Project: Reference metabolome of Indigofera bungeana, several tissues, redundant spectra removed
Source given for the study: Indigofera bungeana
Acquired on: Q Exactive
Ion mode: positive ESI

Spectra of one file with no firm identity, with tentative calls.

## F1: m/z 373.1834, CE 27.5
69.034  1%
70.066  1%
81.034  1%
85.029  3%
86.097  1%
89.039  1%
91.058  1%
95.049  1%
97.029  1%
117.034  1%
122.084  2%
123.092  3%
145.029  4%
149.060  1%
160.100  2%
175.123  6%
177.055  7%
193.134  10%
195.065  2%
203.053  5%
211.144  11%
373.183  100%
Small ions: 123.092 C7H11N2+, 97.029 C5H5O2+, 95.049 C6H7O+, 86.097 C5H12N+.

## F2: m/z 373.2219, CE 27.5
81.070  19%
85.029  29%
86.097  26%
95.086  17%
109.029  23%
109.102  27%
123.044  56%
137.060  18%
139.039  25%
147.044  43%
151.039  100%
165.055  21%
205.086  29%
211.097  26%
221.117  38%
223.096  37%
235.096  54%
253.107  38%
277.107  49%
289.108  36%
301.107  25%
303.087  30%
Small ions: 139.039 C7H7O3+, 137.060 C8H9O2+, 123.044 C7H7O2+, 109.102 C8H13+, 109.029 C6H5O2+, 95.086 C7H11+, 86.097 C5H12N+, 81.070 C6H9+.

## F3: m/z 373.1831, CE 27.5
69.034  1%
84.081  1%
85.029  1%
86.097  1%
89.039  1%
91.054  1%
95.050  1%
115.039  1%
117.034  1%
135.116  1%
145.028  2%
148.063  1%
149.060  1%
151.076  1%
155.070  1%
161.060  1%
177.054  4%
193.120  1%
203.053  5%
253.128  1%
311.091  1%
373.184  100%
Neutral losses: C6H12O6 to 193.120. Small ions: 155.070 C8H11O3+, 151.076 C9H11O2+, 115.039 C5H7O3+, 91.054 C7H7+, 85.029 C4H5O2+.

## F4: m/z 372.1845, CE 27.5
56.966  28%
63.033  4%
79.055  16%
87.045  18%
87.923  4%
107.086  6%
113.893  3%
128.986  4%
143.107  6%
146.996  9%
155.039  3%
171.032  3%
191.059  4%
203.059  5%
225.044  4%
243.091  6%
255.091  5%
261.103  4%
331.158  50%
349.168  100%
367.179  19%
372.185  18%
Small ions: 143.107 C8H15O2+, 107.086 C8H11+.

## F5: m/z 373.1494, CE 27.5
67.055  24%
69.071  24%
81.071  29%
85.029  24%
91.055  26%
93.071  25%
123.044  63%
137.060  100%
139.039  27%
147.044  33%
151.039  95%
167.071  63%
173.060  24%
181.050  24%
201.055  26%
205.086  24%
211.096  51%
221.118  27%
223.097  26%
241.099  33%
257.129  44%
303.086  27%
Tentative composition C17H25O9+. Estimated probability 0.89.
Peak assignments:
- m/z 303.086 C16H15O6+ (CH10O3 lost)
- m/z 223.097 C12H15O4+
- m/z 221.118 C13H17O3+
- m/z 211.096 C11H15O4+
- m/z 205.086 C12H13O3+
- m/z 201.055 C12H9O3+
- m/z 181.050 C9H9O4+
- m/z 173.060 C11H9O2+
- m/z 167.071 C9H11O3+
- m/z 151.039 C8H7O3+
- m/z 147.044 C9H7O2+
- m/z 139.039 C7H7O3+
- m/z 137.060 C8H9O2+
- m/z 123.044 C7H7O2+
- m/z 93.071 C7H9+
- m/z 91.055 C7H7+
- m/z 85.029 C4H5O2+
- m/z 81.071 C6H9+
- m/z 69.071 C5H9+
- m/z 67.055 C5H7+

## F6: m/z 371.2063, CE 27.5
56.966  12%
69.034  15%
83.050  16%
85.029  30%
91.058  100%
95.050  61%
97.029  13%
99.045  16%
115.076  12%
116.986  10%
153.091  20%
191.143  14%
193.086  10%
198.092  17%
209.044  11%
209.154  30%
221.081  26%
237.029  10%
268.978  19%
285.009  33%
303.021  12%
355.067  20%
Tentative composition C19H31O7+. Much of the strong signal is not assigned to this ion.

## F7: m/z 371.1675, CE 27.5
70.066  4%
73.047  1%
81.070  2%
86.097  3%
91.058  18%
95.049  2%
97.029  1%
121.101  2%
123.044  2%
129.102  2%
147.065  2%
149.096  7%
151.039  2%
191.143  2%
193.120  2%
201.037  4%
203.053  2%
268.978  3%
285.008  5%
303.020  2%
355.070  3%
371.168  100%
Small ions: 149.096 C10H13O+, 147.065 C6H11O4+, 129.102 C6H13N2O+, 123.044 C7H7O2+, 121.101 C9H13+, 97.029 C5H5O2+, 95.049 C6H7O+, 81.070 C6H9+.

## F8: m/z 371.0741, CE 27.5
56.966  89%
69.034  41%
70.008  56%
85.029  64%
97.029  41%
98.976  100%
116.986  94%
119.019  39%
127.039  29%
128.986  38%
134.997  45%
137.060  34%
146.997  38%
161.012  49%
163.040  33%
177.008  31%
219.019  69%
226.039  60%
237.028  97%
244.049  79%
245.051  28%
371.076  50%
Small ions: 137.060 C8H9O2+, 127.039 C6H7O3+, 97.029 C5H5O2+.

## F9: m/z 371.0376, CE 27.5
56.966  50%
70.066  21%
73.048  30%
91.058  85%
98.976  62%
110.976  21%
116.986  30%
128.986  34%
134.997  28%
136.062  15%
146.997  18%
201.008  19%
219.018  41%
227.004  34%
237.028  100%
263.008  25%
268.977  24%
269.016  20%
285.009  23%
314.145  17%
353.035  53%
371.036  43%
Small ions: 136.062 C5H6N5+, 70.066 C4H8N+.

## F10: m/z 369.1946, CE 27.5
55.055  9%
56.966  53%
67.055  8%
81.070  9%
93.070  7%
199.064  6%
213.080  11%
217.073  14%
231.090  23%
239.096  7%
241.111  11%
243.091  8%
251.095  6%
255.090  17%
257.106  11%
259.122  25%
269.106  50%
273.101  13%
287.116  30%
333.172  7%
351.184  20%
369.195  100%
Probably not a sample metabolite as such: calcium adduct ion, CaC18H33O5+. Estimated probability 0.58.

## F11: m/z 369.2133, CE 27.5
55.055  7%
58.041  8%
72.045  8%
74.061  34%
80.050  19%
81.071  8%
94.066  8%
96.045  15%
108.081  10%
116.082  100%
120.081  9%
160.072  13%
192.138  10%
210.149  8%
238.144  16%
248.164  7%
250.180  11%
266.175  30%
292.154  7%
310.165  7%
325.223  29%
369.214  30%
Tentative composition C17H29N4O5+. Estimated probability 0.63.
Peak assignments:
- m/z 369.214 C17H29N4O5+ (precursor)
- m/z 325.223 C16H29N4O3+ (CO2 lost)
- m/z 310.165 C16H24NO5+ (CH5N3 lost)
- m/z 292.154 C16H22NO4+ (CH7N3O lost)
- m/z 266.175 C15H24NO3+
- m/z 250.180 C15H24NO2+
- m/z 248.164 C15H22NO2+
- m/z 238.144 C13H20NO3+
- m/z 210.149 C12H20NO2+
- m/z 192.138 C12H18NO+
- m/z 160.072 C5H10N3O3+
- m/z 120.081 C8H10N+
- m/z 116.082 C4H10N3O+
- m/z 108.081 C7H10N+
- m/z 96.045 C5H6NO+
- m/z 94.066 C6H8N+
- m/z 81.071 C6H9+
- m/z 80.050 C5H6N+
- m/z 74.061 C3H8NO+
- m/z 72.045 C3H6NO+
- m/z 55.055 C4H7+

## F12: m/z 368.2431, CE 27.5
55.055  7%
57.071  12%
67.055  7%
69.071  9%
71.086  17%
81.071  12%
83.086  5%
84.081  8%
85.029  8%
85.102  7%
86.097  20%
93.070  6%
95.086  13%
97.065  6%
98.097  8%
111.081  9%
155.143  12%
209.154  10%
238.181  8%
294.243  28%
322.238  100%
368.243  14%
C20H34NO5+; most likely C20H33NO5 as [M+H]+. No structure assigned. Estimated probability 0.90.
Peak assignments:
- m/z 368.243 C20H34NO5+ (precursor)
- m/z 322.238 C19H32NO3+ (CH2O2 lost)
- m/z 294.243 C18H32NO2+ (C2H2O3 lost)
- m/z 238.181 C14H24NO2+
- m/z 209.154 C13H21O2+
- m/z 155.143 C10H19O+
- m/z 111.081 C7H11O+
- m/z 98.097 C6H12N+
- m/z 97.065 C6H9O+
- m/z 95.086 C7H11+
- m/z 93.070 C7H9+
- m/z 86.097 C5H12N+
- m/z 85.102 C6H13+
- m/z 85.029 C4H5O2+
- m/z 84.081 C5H10N+
- m/z 83.086 C6H11+
- m/z 81.071 C6H9+
- m/z 71.086 C5H11+
- m/z 69.071 C5H9+
- m/z 67.055 C5H7+
- m/z 57.071 C4H9+
- m/z 55.055 C4H7+

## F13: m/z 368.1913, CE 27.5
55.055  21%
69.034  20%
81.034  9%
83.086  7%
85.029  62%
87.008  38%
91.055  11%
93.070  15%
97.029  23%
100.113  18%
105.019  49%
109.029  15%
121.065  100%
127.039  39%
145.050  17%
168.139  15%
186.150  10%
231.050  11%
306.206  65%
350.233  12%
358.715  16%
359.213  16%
Tentative composition C15H30NO9+. Estimated probability 0.61.
Peak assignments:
- m/z 186.150 C10H20NO2+
- m/z 168.139 C10H18NO+
- m/z 145.050 C6H9O4+
- m/z 127.039 C6H7O3+
- m/z 121.065 C8H9O+
- m/z 109.029 C6H5O2+
- m/z 105.019 C3H5O4+
- m/z 100.113 C6H14N+
- m/z 97.029 C5H5O2+
- m/z 93.070 C7H9+
- m/z 91.055 C7H7+
- m/z 87.008 C3H3O3+
- m/z 85.029 C4H5O2+
- m/z 83.086 C6H11+
- m/z 81.034 C5H5O+
- m/z 69.034 C4H5O+
- m/z 55.055 C4H7+

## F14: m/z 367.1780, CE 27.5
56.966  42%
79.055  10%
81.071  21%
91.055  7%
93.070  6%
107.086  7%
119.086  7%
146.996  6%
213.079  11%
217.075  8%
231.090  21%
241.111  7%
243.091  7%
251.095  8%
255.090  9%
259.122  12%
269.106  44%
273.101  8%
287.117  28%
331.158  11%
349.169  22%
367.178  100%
Reads as metal adduct ion. Estimated probability 0.56.

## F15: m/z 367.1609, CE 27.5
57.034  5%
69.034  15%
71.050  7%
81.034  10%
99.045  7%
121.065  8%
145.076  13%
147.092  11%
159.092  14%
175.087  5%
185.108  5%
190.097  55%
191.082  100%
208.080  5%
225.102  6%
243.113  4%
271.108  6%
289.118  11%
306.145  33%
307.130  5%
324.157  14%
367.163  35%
C16H23N4O6+; most likely C16H22N4O6 as [M+H]+. No structure assigned. Estimated probability 0.73.
Peak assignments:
- m/z 367.163 C16H23N4O6+ (precursor)
- m/z 307.130 C15H19N2O5+ (CH4N2O lost)
- m/z 306.145 C15H20N3O4+ (CH3NO2 lost)
- m/z 289.118 C15H17N2O4+ (CH6N2O2 lost)
- m/z 271.108 C15H15N2O3+ (CH8N2O3 lost)
- m/z 243.113 C14H15N2O2+
- m/z 225.102 C14H13N2O+
- m/z 191.082 C10H11N2O2+
- m/z 190.097 C10H12N3O+
- m/z 185.108 C12H13N2+
- m/z 175.087 C10H11N2O+
- m/z 159.092 C10H11N2+
- m/z 147.092 C9H11N2+
- m/z 145.076 C9H9N2+
- m/z 121.065 C8H9O+
- m/z 99.045 C5H7O2+
- m/z 81.034 C5H5O+
- m/z 71.050 C4H7O+
- m/z 69.034 C4H5O+
- m/z 57.034 C3H5O+
